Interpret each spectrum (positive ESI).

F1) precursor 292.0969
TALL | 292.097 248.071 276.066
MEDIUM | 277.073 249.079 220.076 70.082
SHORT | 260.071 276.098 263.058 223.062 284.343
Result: Tentatively Lysicamine, COc1cc2ccnc3c2c(c1OC)-c1ccccc1C3=O or a related isomer (C18H13NO3, [M+H]+). CE 27.5.
Peak formulas, by exact mass: 220.076 C15H10NO+ loss of C3H4O2 | 248.071 C16H10NO2+ loss of C2H4O | 249.079 C16H11NO2+• | 260.071 C17H10NO2+ loss of CH4O | 276.066 C17H10NO3+ loss of CH4 | 292.097 precursor
Ranked candidates for C18H13NO3 [M+H]+: Lysicamine, COc1cc2ccnc3c2c(c1OC)-c1ccccc1C3=O (0.28) | Pareitropone, COc1cc2ccnc3c2c(c1OC)-c1ccc(=O)ccc1-3 (0.07) | COc1cc2ccnc3c2c(c1OC)-c1cccc(=O)cc1-3 (0.05) | COc1cc2ccnc3c2c(c1OC)C(=O)c1ccccc1-3 (0.05) | other (0.55)

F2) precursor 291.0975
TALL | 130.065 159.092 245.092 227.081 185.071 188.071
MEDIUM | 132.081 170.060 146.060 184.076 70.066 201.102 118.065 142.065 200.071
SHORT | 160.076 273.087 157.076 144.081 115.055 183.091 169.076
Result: [M+H]+ of C14H14N2O5; best candidate, uncertain: Malonyltryptophan, O=C(O)CC(=O)NC(Cc1c[nH]c2ccccc12)C(=O)O. Class: Carboxylic acids and derivatives. CE 27.5.
Peak formulas, by exact mass: 70.066 C4H8N+ | 115.055 C9H7+ loss of C5H8N2O5 | 118.065 C8H8N+ loss of C6H7NO5 | 130.065 C9H8N+ loss of C5H7NO5 | 132.081 C9H10N+ loss of C5H5NO5 | 142.065 C10H8N+ loss of C4H7NO5 | 144.081 C10H10N+ loss of C4H5NO5 | 146.060 C9H8NO+ loss of C5H7NO4 | 157.076 C10H9N2+ loss of C4H6O5 | 159.092 C10H11N2+ loss of C4H4O5 | 160.076 C10H10NO+ loss of C4H5NO4 | 169.076 C11H9N2+ loss of C3H6O5 | 170.060 C11H8NO+ loss of C3H7NO4 | 183.091 C12H11N2+ loss of C2H4O5 | 184.076 C12H10NO+ loss of C2H5NO4 | 185.071 C11H9N2O+ loss of C3H6O4 | 188.071 C11H10NO2+ loss of C3H5NO3 | 200.071 C12H10NO2+ loss of C2H5NO3 | 201.102 C12H13N2O+ loss of C2H2O4 | 227.081 C13H11N2O2+ loss of CH2O2 + H2O | 245.092 C13H13N2O3+ loss of CH2O2 | 273.087 C14H13N2O4+ loss of H2O
Ranked candidates for C14H14N2O5 [M+H]+: Malonyltryptophan, O=C(O)CC(=O)NC(Cc1c[nH]c2ccccc12)C(=O)O (0.68) | other (0.32)

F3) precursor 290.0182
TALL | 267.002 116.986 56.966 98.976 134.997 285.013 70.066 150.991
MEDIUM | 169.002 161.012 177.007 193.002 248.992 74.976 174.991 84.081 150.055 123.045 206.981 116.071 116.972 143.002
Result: Reads as metal adduct ion. CE 27.5.

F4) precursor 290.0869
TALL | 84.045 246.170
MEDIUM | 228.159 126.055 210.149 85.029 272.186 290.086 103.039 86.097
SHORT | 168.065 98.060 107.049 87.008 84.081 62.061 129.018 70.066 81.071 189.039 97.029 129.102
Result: Ion formula probably C11H16NO8+. CE 27.5.
Peak formulas, by exact mass: 62.061 C2H8NO+ | 70.066 C4H8N+ | 81.071 C6H9+ | 84.045 C4H6NO+ | 84.081 C5H10N+ | 85.029 C4H5O2+ | 86.097 C5H12N+ | 87.008 C3H3O3+ | 97.029 C5H5O2+ loss of C6H11NO6 | 98.060 C5H8NO+ loss of C6H8O7 | 103.039 C4H7O3+ loss of C7H9NO5 | 107.049 C7H7O+ loss of C4H9NO7 | 126.055 C6H8NO2+ loss of C5H8O6 | 129.018 C5H5O4+ loss of C6H11NO4 | 168.065 C8H10NO3+ loss of C3H6O5 | 189.039 C7H9O6+ loss of C4H7NO2 | 290.086 precursor

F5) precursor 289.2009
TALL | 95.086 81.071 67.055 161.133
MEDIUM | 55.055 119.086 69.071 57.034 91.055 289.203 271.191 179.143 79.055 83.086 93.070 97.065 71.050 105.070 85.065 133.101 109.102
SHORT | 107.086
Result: Ion C15H29O5+, likely [M+H]+ of C15H28O5; structure open. CE 27.5.
Peak formulas, by exact mass: 55.055 C4H7+ | 57.034 C3H5O+ | 67.055 C5H7+ | 69.071 C5H9+ | 71.050 C4H7O+ | 79.055 C6H7+ | 81.071 C6H9+ | 83.086 C6H11+ | 85.065 C5H9O+ | 91.055 C7H7+ loss of C8H22O5 | 93.070 C7H9+ loss of C8H20O5 | 95.086 C7H11+ loss of C8H18O5 | 97.065 C6H9O+ loss of C9H20O4 | 105.070 C8H9+ loss of C7H20O5 | 107.086 C8H11+ loss of C7H18O5 | 109.102 C8H13+ loss of C7H16O5 | 119.086 C9H11+ loss of C6H18O5 | 133.101 C10H13+ loss of C5H16O5 | 161.133 C12H17+ loss of C3H12O5 | 179.143 C12H19O+ loss of C3H10O4 | 271.191 C15H27O4+ loss of H2O | 289.203 precursor

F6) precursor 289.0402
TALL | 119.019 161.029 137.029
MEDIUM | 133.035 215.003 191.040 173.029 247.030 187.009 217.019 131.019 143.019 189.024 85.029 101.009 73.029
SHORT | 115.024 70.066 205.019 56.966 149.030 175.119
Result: Precursor loses C2H2O to 247.030. Small ions: 85.029 C4H5O2+, 73.029 C3H5O2+, 70.066 C4H8N+. No confident formula. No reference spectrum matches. CE 27.5.

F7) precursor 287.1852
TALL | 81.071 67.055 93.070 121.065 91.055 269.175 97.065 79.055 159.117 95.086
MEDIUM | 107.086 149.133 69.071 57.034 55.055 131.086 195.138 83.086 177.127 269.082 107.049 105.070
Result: Precursor loses H2O to 269.175. Small ions: 149.133 C11H17+, 107.086 C8H11+, 97.065 C6H9O+, 95.086 C7H11+, 93.070 C7H9+, 91.055 C7H7+, 83.086 C6H11+, 81.071 C6H9+, 79.055 C6H7+. Possible markers: 91.055 (benzyl or tropylium). No confident formula. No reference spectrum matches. CE 27.5.

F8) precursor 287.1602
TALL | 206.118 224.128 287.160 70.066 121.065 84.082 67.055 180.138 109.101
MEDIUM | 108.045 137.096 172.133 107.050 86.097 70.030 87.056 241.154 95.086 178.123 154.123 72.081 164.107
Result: Ion C13H23N2O5+, likely [M+H]+ of C13H22N2O5; structure open. Class: Carboxylic acids and derivatives. CE 27.5.
Peak formulas, by exact mass: 67.055 C5H7+ | 70.030 C3H4NO+ | 70.066 C4H8N+ | 72.081 C4H10N+ | 84.082 C5H10N+ | 86.097 C5H12N+ | 87.056 C3H7N2O+ | 95.086 C7H11+ loss of C6H12N2O5 | 107.050 C7H7O+ loss of C6H16N2O4 | 108.045 C6H6NO+ loss of C7H17NO4 | 109.101 C8H13+ loss of C5H10N2O5 | 121.065 C8H9O+ loss of C5H14N2O4 | 137.096 C9H13O+ loss of C4H10N2O4 | 154.123 C9H16NO+ loss of C4H7NO4 | 164.107 C10H14NO+ loss of C3H9NO4 | 172.133 C9H18NO2+ loss of C4H5NO3 | 178.123 C11H16NO+ loss of C2H7NO4 | 180.138 C11H18NO+ loss of C2H5NO4 | 206.118 C12H16NO2+ loss of CH7NO3 | 224.128 C12H18NO3+ loss of CH5NO2 | 287.160 precursor

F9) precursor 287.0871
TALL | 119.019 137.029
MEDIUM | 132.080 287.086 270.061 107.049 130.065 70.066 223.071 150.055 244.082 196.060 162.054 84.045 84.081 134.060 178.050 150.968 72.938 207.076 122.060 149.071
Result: Precursor loses NH3 to 270.061, HNCO to 244.082, CH2O2 + H2O to 223.071. Small ions: 122.060 C7H8NO+, 107.049 C7H7O+, 84.081 C5H10N+, 84.045 C4H6NO+, 70.066 C4H8N+. Possible markers: 84.081 (lysine or pipecolate immonium), 84.045 (glutamate or glutamine fragment), 70.066 (proline immonium). No confident formula. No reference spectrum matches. CE 27.5.

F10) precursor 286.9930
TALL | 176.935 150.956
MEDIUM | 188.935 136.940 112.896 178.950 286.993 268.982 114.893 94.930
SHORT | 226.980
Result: Reads as inorganic or metal-containing ion. CE 27.5.

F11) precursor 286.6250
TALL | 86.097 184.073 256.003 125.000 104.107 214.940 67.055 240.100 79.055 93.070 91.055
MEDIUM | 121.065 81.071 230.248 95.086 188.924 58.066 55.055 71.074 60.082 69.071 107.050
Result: Small ions: 86.097 C5H12N+, 79.055 C6H7+. No confident formula. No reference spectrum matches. CE 27.5.

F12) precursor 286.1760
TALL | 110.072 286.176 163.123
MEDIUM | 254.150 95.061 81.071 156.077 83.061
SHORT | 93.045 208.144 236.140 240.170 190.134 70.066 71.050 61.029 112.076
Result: Ion C13H24N3O4+, likely [M+H]+ of C13H23N3O4; structure open. Class: Carboxylic acids and derivatives. CE 27.5.
Peak formulas, by exact mass: 61.029 C2H5O2+ | 70.066 C4H8N+ | 71.050 C4H7O+ | 81.071 C6H9+ | 83.061 C4H7N2+ | 93.045 C5H5N2+ loss of C8H19NO4 | 95.061 C5H7N2+ loss of C8H17NO4 | 110.072 C5H8N3+ loss of C8H16O4 | 112.076 C6H10NO+ loss of C7H14N2O3 | 156.077 C6H10N3O2+ loss of C7H14O2 | 163.123 C10H15N2+ loss of C3H9NO4 | 190.134 C11H16N3+ loss of C2H8O4 | 208.144 C11H18N3O+ loss of C2H6O3 | 236.140 C12H18N3O2+ loss of CH6O2 | 240.170 C12H22N3O2+ loss of CH2O2 | 254.150 C12H20N3O3+ loss of CH4O | 286.176 precursor

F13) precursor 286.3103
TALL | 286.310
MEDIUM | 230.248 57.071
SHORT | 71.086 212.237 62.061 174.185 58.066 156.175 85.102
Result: Ion C18H40NO+, likely [M+H]+ of C18H39NO; structure open. CE 27.5.
Peak formulas, by exact mass: 57.071 C4H9+ | 58.066 C3H8N+ | 62.061 C2H8NO+ | 71.086 C5H11+ | 85.102 C6H13+ | 156.175 C10H22N+ loss of C8H18O | 174.185 C10H24NO+ loss of C8H16 | 212.237 C14H30N+ loss of C4H10O | 230.248 C14H32NO+ loss of C4H8 | 286.310 precursor

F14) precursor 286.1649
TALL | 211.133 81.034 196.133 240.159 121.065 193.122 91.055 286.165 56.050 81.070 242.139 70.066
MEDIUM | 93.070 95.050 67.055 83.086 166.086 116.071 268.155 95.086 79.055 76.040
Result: Ion C14H24NO5+, likely [M+H]+ of C14H23NO5; structure open. CE 27.5.
Peak formulas, by exact mass: 56.050 C3H6N+ | 67.055 C5H7+ | 70.066 C4H8N+ | 76.040 C2H6NO2+ | 79.055 C6H7+ | 81.034 C5H5O+ | 81.070 C6H9+ | 83.086 C6H11+ | 91.055 C7H7+ loss of C7H17NO5 | 93.070 C7H9+ loss of C7H15NO5 | 95.050 C6H7O+ loss of C8H17NO4 | 95.086 C7H11+ loss of C7H13NO5 | 116.071 C5H10NO2+ loss of C9H14O3 | 121.065 C8H9O+ loss of C6H15NO4 | 166.086 C9H12NO2+ loss of C5H12O3 | 193.122 C12H17O2+ loss of C2H7NO3 | 196.133 C11H18NO2+ loss of C3H6O3 | 211.133 C12H19O3+ loss of C2H5NO2 | 240.159 C13H22NO3+ loss of CH2O2 | 242.139 C12H20NO4+ loss of C2H4O | 268.155 C14H22NO4+ loss of H2O | 286.165 precursor

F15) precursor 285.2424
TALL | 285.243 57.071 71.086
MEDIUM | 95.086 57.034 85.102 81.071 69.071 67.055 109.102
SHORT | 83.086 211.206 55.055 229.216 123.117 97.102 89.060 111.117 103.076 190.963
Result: A weak lead: MG 14:0, C17H34O4, [M+H-H2O]+. CE 27.5.
Peak formulas, by exact mass: 55.055 C4H7+ | 57.034 C3H5O+ | 57.071 C4H9+ | 67.055 C5H7+ | 69.071 C5H9+ | 71.086 C5H11+ | 81.071 C6H9+ | 83.086 C6H11+ | 85.102 C6H13+ | 95.086 C7H11+ loss of C10H22O3 | 97.102 C7H13+ loss of C10H20O3 | 103.076 C5H11O2+ loss of C12H22O | 109.102 C8H13+ loss of C9H20O3 | 111.117 C8H15+ loss of C9H18O3 | 123.117 C9H15+ loss of C8H18O3 | 211.206 C14H27O+ loss of C3H6O2 | 229.216 C14H29O2+ loss of C3H4O | 285.243 precursor

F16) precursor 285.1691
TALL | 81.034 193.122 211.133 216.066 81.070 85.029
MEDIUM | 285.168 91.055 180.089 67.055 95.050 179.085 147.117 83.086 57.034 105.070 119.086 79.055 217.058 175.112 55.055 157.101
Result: Ion C15H25O5+, likely [M+H]+ of C15H24O5; structure open. CE 27.5.
Peak formulas, by exact mass: 55.055 C4H7+ | 57.034 C3H5O+ | 67.055 C5H7+ | 79.055 C6H7+ | 81.034 C5H5O+ | 81.070 C6H9+ | 83.086 C6H11+ | 85.029 C4H5O2+ | 91.055 C7H7+ loss of C8H18O5 | 95.050 C6H7O+ loss of C9H18O4 | 105.070 C8H9+ loss of C7H16O5 | 119.086 C9H11+ loss of C6H14O5 | 147.117 C11H15+ loss of C4H10O5 | 157.101 C12H13+ loss of C3H12O5 | 175.112 C12H15O+ loss of C3H10O4 | 193.122 C12H17O2+ loss of C3H8O3 | 211.133 C12H19O3+ loss of C3H6O2 | 285.168 precursor
Ranked candidates for C15H24O5 [M+H]+: O=C(CCCCCCCc1ccco1)OCC(O)CO (in silico) (0.11) | CCC=CCC1C(=O)CCC1CC(=O)OCC(O)CO (0.10) | other (0.79)

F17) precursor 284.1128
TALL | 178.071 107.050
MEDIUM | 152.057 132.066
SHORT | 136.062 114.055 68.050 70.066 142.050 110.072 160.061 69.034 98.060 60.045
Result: Ion formula probably C13H18NO6+. CE 27.5.
Peak formulas, by exact mass: 60.045 C2H6NO+ | 68.050 C4H6N+ | 69.034 C4H5O+ | 70.066 C4H8N+ | 98.060 C5H8NO+ loss of C8H10O5 | 107.050 C7H7O+ loss of C6H11NO5 | 114.055 C5H8NO2+ loss of C8H10O4 | 132.066 C5H10NO3+ loss of C8H8O3 | 136.062 C4H10NO4+ loss of C9H8O2 | 142.050 C6H8NO3+ loss of C7H10O3 | 152.057 C4H10NO5+ loss of C9H8O | 160.061 C6H10NO4+ loss of C7H8O2 | 178.071 C6H12NO5+ loss of C7H6O

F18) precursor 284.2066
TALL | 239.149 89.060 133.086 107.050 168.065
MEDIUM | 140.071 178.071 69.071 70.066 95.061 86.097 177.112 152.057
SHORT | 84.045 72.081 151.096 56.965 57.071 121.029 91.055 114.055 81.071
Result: Ion formula probably C12H30NO6+. This spectrum alone may not be enough to confirm it. CE 27.5.
Peak formulas, by exact mass: 57.071 C4H9+ | 69.071 C5H9+ | 81.071 C6H9+ | 89.060 C4H9O2+ loss of C8H21NO4 | 91.055 C7H7+ loss of C5H23NO6 | 107.050 C7H7O+ loss of C5H23NO5 | 133.086 C6H13O3+ loss of C6H17NO3 | 152.057 C4H10NO5+ loss of C8H20O | 239.149 C10H23O6+ loss of C2H7N

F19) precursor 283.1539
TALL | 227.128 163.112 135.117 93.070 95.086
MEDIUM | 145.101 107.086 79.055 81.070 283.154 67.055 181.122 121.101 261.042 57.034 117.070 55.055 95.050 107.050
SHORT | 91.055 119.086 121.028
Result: Ion C15H23O5+, likely [M+H]+ of C15H22O5; structure open. CE 27.5.
Peak formulas, by exact mass: 55.055 C4H7+ | 57.034 C3H5O+ | 67.055 C5H7+ | 79.055 C6H7+ | 81.070 C6H9+ | 91.055 C7H7+ loss of C8H16O5 | 93.070 C7H9+ loss of C8H14O5 | 95.050 C6H7O+ loss of C9H16O4 | 95.086 C7H11+ loss of C8H12O5 | 107.050 C7H7O+ loss of C8H16O4 | 107.086 C8H11+ loss of C7H12O5 | 117.070 C9H9+ loss of C6H14O5 | 119.086 C9H11+ loss of C6H12O5 | 121.028 C7H5O2+ loss of C8H18O3 | 121.101 C9H13+ loss of C6H10O5 | 135.117 C10H15+ loss of C5H8O5 | 145.101 C11H13+ loss of C4H10O5 | 163.112 C11H15O+ loss of C4H8O4 | 181.122 C11H17O2+ loss of C4H6O3 | 227.128 C12H19O4+ loss of C3H4O | 283.154 precursor

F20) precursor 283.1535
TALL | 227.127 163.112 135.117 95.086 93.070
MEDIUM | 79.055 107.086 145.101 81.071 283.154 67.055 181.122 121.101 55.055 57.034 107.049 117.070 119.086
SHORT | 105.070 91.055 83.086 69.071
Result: Ion C15H23O5+, likely [M+H]+ of C15H22O5; structure open. CE 27.5.
Peak formulas, by exact mass: 55.055 C4H7+ | 57.034 C3H5O+ | 67.055 C5H7+ | 69.071 C5H9+ | 79.055 C6H7+ | 81.071 C6H9+ | 83.086 C6H11+ | 91.055 C7H7+ loss of C8H16O5 | 93.070 C7H9+ loss of C8H14O5 | 95.086 C7H11+ loss of C8H12O5 | 105.070 C8H9+ loss of C7H14O5 | 107.049 C7H7O+ loss of C8H16O4 | 107.086 C8H11+ loss of C7H12O5 | 117.070 C9H9+ loss of C6H14O5 | 119.086 C9H11+ loss of C6H12O5 | 121.101 C9H13+ loss of C6H10O5 | 135.117 C10H15+ loss of C5H8O5 | 145.101 C11H13+ loss of C4H10O5 | 163.112 C11H15O+ loss of C4H8O4 | 181.122 C11H17O2+ loss of C4H6O3 | 227.127 C12H19O4+ loss of C3H4O | 283.154 precursor

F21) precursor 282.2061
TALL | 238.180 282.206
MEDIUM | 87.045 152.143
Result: Ion formula probably C16H28NO3+. CE 27.5.
Peak formulas, by exact mass: 87.045 C4H7O2+ loss of C12H21NO | 152.143 C10H18N+ loss of C6H10O3 | 238.180 C14H24NO2+ loss of C2H4O | 282.206 precursor

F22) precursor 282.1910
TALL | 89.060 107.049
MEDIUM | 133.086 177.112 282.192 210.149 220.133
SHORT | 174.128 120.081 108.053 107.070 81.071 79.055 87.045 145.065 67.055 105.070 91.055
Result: Ion formula probably C12H28NO6+. CE 27.5.
Peak formulas, by exact mass: 67.055 C5H7+ | 79.055 C6H7+ | 81.071 C6H9+ | 87.045 C4H7O2+ loss of C8H21NO4 | 89.060 C4H9O2+ loss of C8H19NO4 | 91.055 C7H7+ loss of C5H21NO6 | 105.070 C8H9+ loss of C4H19NO6 | 107.049 C7H7O+ loss of C5H21NO5 | 107.070 C4H11O3+ loss of C8H17NO3 | 120.081 C8H10N+ loss of C4H18O6 | 133.086 C6H13O3+ loss of C6H15NO3 | 145.065 C10H9O+ loss of C2H19NO5 | 177.112 C8H17O4+ loss of C4H11NO2 | 210.149 C12H20NO2+ loss of H8O4 | 282.192 precursor
Ranked candidates for C12H24O6 [M+NH4]+: 18-Crown-6, C1COCCOCCOCCOCCOCCO1 (0.30) | other (0.70)

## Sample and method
Source given for the study: Cucurbita moschata
Mass spectrometer: Q Exactive
Study: Reference metabolome of Cucurbita moschata, several tissues, redundant spectra removed
